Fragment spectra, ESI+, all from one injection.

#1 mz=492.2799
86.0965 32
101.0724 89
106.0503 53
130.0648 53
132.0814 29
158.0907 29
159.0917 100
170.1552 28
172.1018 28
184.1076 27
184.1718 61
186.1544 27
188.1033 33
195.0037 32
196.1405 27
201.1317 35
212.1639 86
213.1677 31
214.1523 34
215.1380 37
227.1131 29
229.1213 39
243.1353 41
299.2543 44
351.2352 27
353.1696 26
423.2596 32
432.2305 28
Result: By mass alone: 101.0724 C4H9N2O+, 86.0965 C5H12N+. Commonly read as 86.0965 (leucine or isoleucine immonium), though other structures fit. Observed at 389 s.

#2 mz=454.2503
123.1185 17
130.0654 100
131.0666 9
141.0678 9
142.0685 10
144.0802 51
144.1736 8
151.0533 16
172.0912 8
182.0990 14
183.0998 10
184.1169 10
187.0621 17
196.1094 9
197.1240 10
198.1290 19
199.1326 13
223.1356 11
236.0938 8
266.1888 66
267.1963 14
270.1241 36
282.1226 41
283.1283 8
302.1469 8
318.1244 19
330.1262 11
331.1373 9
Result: By mass alone: 144.1736 C9H22N+, 123.1185 C9H15+. Observed at 414 s.

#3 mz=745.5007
159.0898 5
195.0041 100
196.0096 8
219.1334 5 C12H20NaO2+
551.5050 12
552.5096 8
573.4863 10
660.3879 4
745.4924 9 C38H75NaO10P+ (precursor)
Result: Ion formula probably C38H75NaO10P+. Observed at 448 s.

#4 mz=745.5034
195.0041 100
196.0070 5
235.2441 4 C17H31+
551.5066 14
552.5104 7
573.4919 4
745.5046 14 C38H75NaO10P+ (precursor)
Result: Ion C38H75NaO10P+, likely [M+Na]+ of C38H75O10P; structure open. Class: Glycerophospholipids. Observed at 503 s.

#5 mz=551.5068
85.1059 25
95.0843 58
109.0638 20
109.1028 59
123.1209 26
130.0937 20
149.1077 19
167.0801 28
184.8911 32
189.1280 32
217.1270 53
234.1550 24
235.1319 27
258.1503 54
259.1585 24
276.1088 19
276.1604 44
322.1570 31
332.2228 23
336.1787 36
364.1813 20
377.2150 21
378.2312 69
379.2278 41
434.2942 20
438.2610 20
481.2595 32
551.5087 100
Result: By mass alone: 109.1028 C8H13+. Observed at 523 s.

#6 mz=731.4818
66.9511 7
97.0998 6 C7H13+
120.9693 8 C2H2O4P+
123.1126 12
164.0782 6
176.9896 7
195.0033 100
196.0072 8
221.2287 7 C16H29+
254.1119 12
259.2104 7
267.1217 8
305.2497 8 C20H33O2+
311.1107 8
394.0606 7
407.2195 8
468.4238 7
498.3177 7
537.4822 20
538.4906 18
558.2413 7
559.4699 8
560.4629 7
561.4819 11
671.4550 11 C35H69NaO8P+ (loss of C2H4O2)
699.4703 12
699.9783 9
731.4786 37 C37H73NaO10P+ (precursor)
Result: Ion formula probably C37H73NaO10P+. Observed at 541 s.

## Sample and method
Source given for the study: environmental samples
MS platform: maXis
Study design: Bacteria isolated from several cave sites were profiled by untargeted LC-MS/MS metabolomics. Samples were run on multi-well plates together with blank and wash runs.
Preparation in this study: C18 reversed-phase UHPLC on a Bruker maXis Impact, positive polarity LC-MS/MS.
Setting: cave
Material: bacterial isolate
Study: Cave Bacteria Metabolic Profiling
